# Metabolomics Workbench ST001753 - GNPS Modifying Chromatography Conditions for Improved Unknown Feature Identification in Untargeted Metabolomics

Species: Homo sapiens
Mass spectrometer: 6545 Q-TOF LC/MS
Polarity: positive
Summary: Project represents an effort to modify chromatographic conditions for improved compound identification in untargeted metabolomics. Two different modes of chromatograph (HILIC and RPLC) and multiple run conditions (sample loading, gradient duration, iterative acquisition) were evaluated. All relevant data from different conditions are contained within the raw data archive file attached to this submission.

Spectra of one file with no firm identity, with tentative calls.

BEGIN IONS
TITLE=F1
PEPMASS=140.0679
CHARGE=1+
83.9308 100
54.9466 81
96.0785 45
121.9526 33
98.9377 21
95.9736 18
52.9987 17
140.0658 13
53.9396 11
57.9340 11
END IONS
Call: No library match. No formula scored well. Mass differences fit CO2 to 96.0785.

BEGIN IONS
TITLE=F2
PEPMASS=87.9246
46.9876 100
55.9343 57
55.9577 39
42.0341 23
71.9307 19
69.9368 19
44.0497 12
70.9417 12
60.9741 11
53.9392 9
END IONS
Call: Reads as inorganic or metal-containing ion.

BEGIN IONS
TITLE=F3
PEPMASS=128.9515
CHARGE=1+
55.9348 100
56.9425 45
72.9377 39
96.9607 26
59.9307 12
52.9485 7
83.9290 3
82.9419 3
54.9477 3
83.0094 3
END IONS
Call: Reads as inorganic or metal-containing ion.

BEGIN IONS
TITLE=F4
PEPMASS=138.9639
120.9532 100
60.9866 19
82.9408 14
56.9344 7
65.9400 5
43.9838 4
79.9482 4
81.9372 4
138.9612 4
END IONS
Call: Reads as inorganic or metal-containing ion.

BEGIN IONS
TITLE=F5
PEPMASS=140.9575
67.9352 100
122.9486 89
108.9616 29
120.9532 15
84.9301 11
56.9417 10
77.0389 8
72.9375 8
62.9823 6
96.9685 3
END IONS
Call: Reads as inorganic or metal-containing ion.

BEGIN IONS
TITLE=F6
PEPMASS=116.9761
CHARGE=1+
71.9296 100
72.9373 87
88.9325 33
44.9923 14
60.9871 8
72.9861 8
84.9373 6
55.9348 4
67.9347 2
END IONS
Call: Reads as inorganic or metal-containing ion.

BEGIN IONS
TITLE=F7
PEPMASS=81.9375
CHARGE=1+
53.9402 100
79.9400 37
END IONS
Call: Reads as inorganic or metal-containing ion.

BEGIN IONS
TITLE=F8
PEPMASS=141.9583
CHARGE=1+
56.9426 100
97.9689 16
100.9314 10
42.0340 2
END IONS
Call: Reads as inorganic or metal-containing ion.

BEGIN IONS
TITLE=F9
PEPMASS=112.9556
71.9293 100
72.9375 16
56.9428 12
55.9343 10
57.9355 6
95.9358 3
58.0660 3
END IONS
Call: Reads as inorganic or metal-containing ion.

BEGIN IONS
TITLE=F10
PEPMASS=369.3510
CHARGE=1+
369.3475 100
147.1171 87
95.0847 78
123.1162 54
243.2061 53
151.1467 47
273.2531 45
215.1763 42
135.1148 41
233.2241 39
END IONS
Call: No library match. No formula scored well. Fragments with one fitting formula: 147.1171 C11H15+, 123.1162 C9H15+, 95.0847 C7H11+.

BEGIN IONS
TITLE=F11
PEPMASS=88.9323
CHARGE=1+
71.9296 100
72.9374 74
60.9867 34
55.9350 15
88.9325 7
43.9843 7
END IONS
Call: Reads as inorganic or metal-containing ion.

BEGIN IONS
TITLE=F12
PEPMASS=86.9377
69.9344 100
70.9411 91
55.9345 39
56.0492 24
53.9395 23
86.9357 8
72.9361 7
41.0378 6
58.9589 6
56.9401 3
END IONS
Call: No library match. No formula scored well.

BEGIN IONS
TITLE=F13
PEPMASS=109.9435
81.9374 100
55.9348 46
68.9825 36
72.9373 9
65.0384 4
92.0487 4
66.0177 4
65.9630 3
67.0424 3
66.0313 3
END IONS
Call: Reads as inorganic or metal-containing ion.

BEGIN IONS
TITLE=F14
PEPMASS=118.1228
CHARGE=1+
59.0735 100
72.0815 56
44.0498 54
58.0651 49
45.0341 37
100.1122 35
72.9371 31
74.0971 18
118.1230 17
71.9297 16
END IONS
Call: [M+H]+ of C6H15NO, probably N,N-Diethylethanolamine, CCN(CC)CCO. Likely class: Organonitrogen compounds.
Chance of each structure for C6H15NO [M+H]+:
N,N-Diethylethanolamine, CCN(CC)CCO (0.83)
none of these (0.17)
Fragment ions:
44.0498 C2H6N+
45.0341 C2H5O+
58.0651 C3H8N+
72.0815 C4H10N+
74.0971 C4H12N+
100.1122 C6H14N+
118.1230 C6H16NO+ precursor

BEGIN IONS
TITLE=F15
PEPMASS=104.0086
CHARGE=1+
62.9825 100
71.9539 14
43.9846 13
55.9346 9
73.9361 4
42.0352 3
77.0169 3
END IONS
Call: Reads as inorganic or metal-containing ion.

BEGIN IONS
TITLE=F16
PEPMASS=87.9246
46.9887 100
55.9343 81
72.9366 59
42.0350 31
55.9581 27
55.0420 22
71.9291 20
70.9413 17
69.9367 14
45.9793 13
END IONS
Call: Reads as inorganic or metal-containing ion.

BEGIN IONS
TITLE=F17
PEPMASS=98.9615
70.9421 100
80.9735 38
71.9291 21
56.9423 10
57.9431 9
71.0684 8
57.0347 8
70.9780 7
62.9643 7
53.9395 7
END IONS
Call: Reads as inorganic or metal-containing ion.

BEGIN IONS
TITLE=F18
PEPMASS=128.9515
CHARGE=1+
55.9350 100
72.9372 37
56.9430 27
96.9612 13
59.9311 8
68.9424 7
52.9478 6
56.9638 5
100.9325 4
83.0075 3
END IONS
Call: Reads as inorganic or metal-containing ion.

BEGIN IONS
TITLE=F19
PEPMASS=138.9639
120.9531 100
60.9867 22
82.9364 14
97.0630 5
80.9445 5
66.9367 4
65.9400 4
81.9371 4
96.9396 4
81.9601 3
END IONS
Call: Reads as inorganic or metal-containing ion.

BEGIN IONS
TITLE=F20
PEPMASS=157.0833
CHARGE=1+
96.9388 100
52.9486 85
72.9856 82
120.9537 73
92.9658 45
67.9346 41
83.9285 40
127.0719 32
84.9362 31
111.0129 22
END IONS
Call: Reads as inorganic or metal-containing ion.

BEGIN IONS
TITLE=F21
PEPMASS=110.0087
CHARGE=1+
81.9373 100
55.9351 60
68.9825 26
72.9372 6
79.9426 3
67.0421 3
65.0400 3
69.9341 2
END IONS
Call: Reads as inorganic or metal-containing ion.

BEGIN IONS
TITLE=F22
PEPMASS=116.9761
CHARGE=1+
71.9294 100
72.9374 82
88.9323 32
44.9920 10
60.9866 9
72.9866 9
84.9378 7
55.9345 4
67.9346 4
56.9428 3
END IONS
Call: Reads as inorganic or metal-containing ion.

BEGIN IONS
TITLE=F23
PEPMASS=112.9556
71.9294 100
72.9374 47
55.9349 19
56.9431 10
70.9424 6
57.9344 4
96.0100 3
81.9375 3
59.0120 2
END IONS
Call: Reads as inorganic or metal-containing ion.

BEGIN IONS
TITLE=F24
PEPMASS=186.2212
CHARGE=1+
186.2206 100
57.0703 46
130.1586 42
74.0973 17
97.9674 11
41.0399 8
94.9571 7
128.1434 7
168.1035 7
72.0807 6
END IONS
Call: Best ion formula, uncertain: C12H28N+. The call may need more than this one scan.
Fragment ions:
57.0703 C4H9+
72.0807 C4H10N+
128.1434 C8H18N+
130.1586 C8H20N+
186.2206 C12H28N+ precursor

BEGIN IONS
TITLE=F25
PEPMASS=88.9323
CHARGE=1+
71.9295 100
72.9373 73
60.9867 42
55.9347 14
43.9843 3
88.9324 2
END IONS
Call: Reads as inorganic or metal-containing ion.

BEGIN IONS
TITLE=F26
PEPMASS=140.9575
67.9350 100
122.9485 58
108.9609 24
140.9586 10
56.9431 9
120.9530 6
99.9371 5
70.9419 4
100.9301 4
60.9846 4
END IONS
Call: Reads as inorganic or metal-containing ion.

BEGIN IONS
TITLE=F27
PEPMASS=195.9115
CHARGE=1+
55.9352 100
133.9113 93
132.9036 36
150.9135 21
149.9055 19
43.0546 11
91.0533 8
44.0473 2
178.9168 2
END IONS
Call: Reads as inorganic or metal-containing ion.

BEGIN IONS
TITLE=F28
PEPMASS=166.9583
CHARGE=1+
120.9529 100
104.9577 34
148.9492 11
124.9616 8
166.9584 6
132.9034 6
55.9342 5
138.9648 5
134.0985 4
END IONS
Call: Reads as inorganic or metal-containing ion.

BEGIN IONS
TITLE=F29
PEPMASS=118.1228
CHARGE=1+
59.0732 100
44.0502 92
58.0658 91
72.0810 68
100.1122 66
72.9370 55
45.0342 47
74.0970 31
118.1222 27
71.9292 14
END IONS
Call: [M+H]+ of C6H15NO, probably N,N-Diethylethanolamine, CCN(CC)CCO. Likely class: Organonitrogen compounds.
Chance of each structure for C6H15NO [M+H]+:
N,N-Diethylethanolamine, CCN(CC)CCO (0.83)
none of these (0.17)
Fragment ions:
44.0502 C2H6N+
45.0342 C2H5O+
58.0658 C3H8N+
72.0810 C4H10N+
74.0970 C4H12N+
100.1122 C6H14N+
118.1222 C6H16NO+ precursor

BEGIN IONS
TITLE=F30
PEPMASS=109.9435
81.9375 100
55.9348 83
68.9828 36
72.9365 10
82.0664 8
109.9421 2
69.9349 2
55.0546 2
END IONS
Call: Reads as inorganic or metal-containing ion.
